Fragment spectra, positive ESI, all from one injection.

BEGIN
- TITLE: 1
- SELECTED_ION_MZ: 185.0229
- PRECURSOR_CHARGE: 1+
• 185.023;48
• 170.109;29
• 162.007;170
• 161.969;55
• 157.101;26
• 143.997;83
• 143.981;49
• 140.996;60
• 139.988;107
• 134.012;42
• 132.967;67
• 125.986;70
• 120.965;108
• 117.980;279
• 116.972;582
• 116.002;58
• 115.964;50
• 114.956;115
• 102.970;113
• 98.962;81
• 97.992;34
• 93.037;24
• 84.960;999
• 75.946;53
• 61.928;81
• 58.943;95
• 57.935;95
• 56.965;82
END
Reads as inorganic or metal-containing ion. (p = 0.80). Retention 13.1 min.

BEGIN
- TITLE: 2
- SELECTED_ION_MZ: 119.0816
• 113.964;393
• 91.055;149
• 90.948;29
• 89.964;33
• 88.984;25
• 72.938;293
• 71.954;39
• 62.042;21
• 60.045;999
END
Ion formula probably C4H11N2O2+. (p = 0.60). Retention 13.0 min.
Assigned peaks: 60.045 C2H6NO+ (loss of C2H5NO)

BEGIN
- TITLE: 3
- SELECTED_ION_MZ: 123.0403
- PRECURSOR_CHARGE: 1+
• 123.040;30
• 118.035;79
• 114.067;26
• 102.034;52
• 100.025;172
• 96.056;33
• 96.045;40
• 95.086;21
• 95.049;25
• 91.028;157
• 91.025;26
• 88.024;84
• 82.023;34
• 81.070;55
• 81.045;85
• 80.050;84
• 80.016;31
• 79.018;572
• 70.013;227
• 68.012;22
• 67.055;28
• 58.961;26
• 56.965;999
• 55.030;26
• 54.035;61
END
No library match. Formula: undetermined. Fragments with one fitting formula: 54.035 C3H4N+. Retention 13.1 min.

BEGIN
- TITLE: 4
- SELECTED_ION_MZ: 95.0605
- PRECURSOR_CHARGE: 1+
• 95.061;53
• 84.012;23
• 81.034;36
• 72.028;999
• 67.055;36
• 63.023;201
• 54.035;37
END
Ion formula probably C5H7N2+. This spectrum alone may not be enough to confirm it. Much of the strong signal is not assigned to this ion. Retention 13.0 min.

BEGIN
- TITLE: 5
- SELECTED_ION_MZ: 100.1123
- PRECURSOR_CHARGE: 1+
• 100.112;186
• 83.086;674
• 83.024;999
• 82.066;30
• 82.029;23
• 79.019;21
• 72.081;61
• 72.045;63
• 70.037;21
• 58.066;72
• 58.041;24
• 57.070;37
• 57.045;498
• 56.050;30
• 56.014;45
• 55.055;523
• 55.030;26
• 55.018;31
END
Ion formula probably C6H14N+. Retention 12.9 min.

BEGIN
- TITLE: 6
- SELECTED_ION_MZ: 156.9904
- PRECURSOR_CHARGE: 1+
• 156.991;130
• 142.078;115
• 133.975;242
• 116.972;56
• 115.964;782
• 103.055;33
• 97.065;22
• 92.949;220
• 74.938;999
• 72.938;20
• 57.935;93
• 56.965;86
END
Reads as inorganic or metal-containing ion. (p = 0.80). Retention 13.1 min.

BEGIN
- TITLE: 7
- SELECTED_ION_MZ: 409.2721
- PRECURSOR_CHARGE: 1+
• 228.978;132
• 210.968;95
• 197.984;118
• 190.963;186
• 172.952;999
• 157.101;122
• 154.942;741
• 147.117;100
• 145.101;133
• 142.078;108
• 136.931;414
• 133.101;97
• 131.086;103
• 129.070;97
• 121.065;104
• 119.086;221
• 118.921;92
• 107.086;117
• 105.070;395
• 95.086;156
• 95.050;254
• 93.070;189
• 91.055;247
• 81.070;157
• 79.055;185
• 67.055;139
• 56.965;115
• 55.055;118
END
Likely formula C27H36O3 ([M+H]+, ion C27H37O3+). This scan alone may not settle the call. (p = 0.75). Retention 12.9 min.
Ranked candidates for C27H36O3 [M+H]+: 20% Apo-10'-violaxanthal, CC(C=CC=O)=CC=CC=C(C)C=CC=C(C)C=CC12OC1(C)CC(O)CC2(C)C; 5% CC(C=CC=O)=CC=CC=C(C)C=CC=C(C)C1C=C2C(C)(C)CC(O)CC2(C)O1 (in silico); 3% CC(=O)CCCC(C)(C)C(=O)C=CC(C)=CC=CC(C)=CC=CC=C(C)C=CC=O; 72% none of these
Assigned peaks: 55.055 C4H7+; 67.055 C5H7+; 79.055 C6H7+; 81.070 C6H9+; 91.055 C7H7+; 93.070 C7H9+; 95.050 C6H7O+; 95.086 C7H11+; 105.070 C8H9+; 107.086 C8H11+; 119.086 C9H11+; 121.065 C8H9O+; 129.070 C10H9+; 131.086 C10H11+; 133.101 C10H13+; 142.078 C11H10+•; 145.101 C11H13+; 147.117 C11H15+; 157.101 C12H13+

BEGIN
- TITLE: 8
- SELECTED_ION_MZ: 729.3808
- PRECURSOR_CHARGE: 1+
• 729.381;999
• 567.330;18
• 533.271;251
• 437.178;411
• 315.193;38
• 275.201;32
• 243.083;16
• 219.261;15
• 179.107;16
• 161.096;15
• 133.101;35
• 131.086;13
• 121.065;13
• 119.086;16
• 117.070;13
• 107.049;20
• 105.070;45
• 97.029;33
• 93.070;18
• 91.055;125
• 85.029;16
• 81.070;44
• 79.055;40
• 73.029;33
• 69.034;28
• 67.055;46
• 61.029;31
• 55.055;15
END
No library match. Formula candidates: C38H58NaO12+ 0.10. Fragments with one fitting formula: 133.101 C10H13+, 105.070 C8H9+, 97.029 C5H5O2+, 91.055 C7H7+, 81.070 C6H9+, 79.055 C6H7+, 73.029 C3H5O2+, 69.034 C4H5O+, 67.055 C5H7+, 61.029 C2H5O2+. Retention 13.0 min.

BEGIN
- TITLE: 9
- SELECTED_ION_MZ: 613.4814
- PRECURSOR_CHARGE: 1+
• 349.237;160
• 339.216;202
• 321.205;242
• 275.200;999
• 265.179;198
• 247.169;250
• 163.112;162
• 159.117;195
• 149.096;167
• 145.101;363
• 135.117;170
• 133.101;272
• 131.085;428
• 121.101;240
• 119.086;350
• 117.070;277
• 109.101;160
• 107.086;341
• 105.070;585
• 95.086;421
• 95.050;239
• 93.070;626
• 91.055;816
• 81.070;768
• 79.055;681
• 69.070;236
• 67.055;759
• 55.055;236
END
Ion formula probably C39H65O5+. Retention 12.9 min.
Assigned peaks: 55.055 C4H7+; 67.055 C5H7+; 69.070 C5H9+; 79.055 C6H7+; 81.070 C6H9+; 91.055 C7H7+; 93.070 C7H9+; 95.050 C6H7O+; 95.086 C7H11+; 105.070 C8H9+; 107.086 C8H11+; 109.101 C8H13+; 117.070 C9H9+; 119.086 C9H11+; 121.101 C9H13+; 131.085 C10H11+; 133.101 C10H13+; 135.117 C10H15+; 145.101 C11H13+; 149.096 C10H13O+; 159.117 C12H15+; 163.112 C11H15O+; 247.169 C16H23O2+; 265.179 C16H25O3+; 275.200 C18H27O2+; 321.205 C19H29O4+; 349.237 C21H33O4+

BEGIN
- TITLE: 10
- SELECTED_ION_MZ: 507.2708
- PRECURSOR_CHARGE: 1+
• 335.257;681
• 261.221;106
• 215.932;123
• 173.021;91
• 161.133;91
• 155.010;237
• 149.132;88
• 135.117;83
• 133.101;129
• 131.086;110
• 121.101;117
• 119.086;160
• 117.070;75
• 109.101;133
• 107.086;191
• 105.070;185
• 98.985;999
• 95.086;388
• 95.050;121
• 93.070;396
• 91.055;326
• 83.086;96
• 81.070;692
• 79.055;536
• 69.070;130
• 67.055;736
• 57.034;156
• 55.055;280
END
Likely the lipid LPG 18:3 (C24H43O9P, [M+H]+). (p = 0.89). Retention 13.1 min.
Assigned peaks: 55.055 C4H7+; 57.034 C3H5O+; 67.055 C5H7+; 69.070 C5H9+; 79.055 C6H7+; 81.070 C6H9+; 83.086 C6H11+; 91.055 C7H7+; 93.070 C7H9+; 95.050 C6H7O+; 95.086 C7H11+; 98.985 H4O4P+; 105.070 C8H9+; 107.086 C8H11+; 109.101 C8H13+; 117.070 C9H9+; 119.086 C9H11+; 121.101 C9H13+; 131.086 C10H11+; 133.101 C10H13+; 135.117 C10H15+; 149.132 C11H17+; 155.010 C3H8O5P+; 161.133 C12H17+; 173.021 C3H10O6P+; 261.221 C18H29O+; 335.257 C21H35O3+

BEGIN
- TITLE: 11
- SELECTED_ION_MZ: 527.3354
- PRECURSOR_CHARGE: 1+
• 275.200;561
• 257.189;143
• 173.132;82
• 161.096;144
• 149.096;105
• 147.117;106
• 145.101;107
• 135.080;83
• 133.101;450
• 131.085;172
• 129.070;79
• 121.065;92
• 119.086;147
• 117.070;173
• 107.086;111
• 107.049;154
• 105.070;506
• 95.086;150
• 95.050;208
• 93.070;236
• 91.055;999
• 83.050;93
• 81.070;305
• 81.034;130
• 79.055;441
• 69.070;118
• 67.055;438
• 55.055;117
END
Ion formula probably C32H47O6+. (p = 0.59). Retention 13.0 min.
Assigned peaks: 55.055 C4H7+; 67.055 C5H7+; 69.070 C5H9+; 79.055 C6H7+; 81.034 C5H5O+; 81.070 C6H9+; 83.050 C5H7O+; 91.055 C7H7+; 93.070 C7H9+; 95.050 C6H7O+; 95.086 C7H11+; 105.070 C8H9+; 107.049 C7H7O+; 107.086 C8H11+; 117.070 C9H9+; 119.086 C9H11+; 121.065 C8H9O+; 129.070 C10H9+; 131.085 C10H11+; 133.101 C10H13+; 135.080 C9H11O+; 145.101 C11H13+; 147.117 C11H15+; 149.096 C10H13O+; 161.096 C11H13O+; 173.132 C13H17+; 275.200 C18H27O2+

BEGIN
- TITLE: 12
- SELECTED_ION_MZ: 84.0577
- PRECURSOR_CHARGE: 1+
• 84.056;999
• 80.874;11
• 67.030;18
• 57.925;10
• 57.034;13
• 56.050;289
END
Likely formula C3H5N3 ([M+H]+, ion C3H6N3+). Retention 12.9 min.

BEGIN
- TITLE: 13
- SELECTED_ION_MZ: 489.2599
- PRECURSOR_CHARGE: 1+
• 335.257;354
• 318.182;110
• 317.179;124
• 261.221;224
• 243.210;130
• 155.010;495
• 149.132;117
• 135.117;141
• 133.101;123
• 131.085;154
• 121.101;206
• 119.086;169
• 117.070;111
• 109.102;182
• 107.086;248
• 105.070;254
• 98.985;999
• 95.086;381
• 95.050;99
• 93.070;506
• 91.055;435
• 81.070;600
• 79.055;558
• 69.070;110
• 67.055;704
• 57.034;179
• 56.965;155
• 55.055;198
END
Ion formula probably C24H42O8P+. (p = 0.52). Retention 13.0 min.
Assigned peaks: 55.055 C4H7+; 57.034 C3H5O+; 67.055 C5H7+; 69.070 C5H9+; 79.055 C6H7+; 81.070 C6H9+; 91.055 C7H7+; 93.070 C7H9+; 95.050 C6H7O+; 95.086 C7H11+; 98.985 H4O4P+; 105.070 C8H9+; 107.086 C8H11+; 109.102 C8H13+; 117.070 C9H9+; 119.086 C9H11+; 121.101 C9H13+; 131.085 C10H11+; 133.101 C10H13+; 135.117 C10H15+; 149.132 C11H17+; 155.010 C3H8O5P+; 243.210 C18H27+

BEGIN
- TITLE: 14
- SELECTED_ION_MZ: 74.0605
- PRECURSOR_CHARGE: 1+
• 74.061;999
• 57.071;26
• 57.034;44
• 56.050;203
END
Ion formula probably C3H8NO+. (p = 0.89). Retention 12.9 min.
Ranked candidates for C3H7NO [M+H]+: 15% 2-aminoprop-2-en-1-ol, C=C(N)CO; 11% N-Methylacetamide, CNC(C)=O; 9% Propanamide, CCC(N)=O; 8% 3-aminoprop-2-en-1-ol, NC=CCO; 7% Aminoacetone, CC(=O)CN; 50% none of these
Assigned peaks: 56.050 C3H6N+ (loss of H2O); 57.034 C3H5O+ (loss of NH3); 74.061 precursor

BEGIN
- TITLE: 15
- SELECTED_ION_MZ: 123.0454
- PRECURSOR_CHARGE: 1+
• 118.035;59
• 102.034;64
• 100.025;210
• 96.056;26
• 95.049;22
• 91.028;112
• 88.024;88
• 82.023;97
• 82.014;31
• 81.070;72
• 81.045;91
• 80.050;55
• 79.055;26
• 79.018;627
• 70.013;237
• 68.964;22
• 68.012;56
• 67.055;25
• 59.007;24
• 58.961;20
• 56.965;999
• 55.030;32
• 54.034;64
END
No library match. Formula: undetermined. Fragments with one fitting formula: 79.018 C5H3O+. Retention 13.0 min.

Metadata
Species: Arabidopsis thaliana
Mass spectrometer: Q Exactive
Sample metadata: setting: ambient light; time: 0 h after wounding; treatment: wounding; method: C18 reverse phase, positive ESI, Q Exactive; material: leaves; extract: methanol-water (1:1); genotype: wild type (Col)
Title: Athaliana WT mutant 0-6h positive mode
Repository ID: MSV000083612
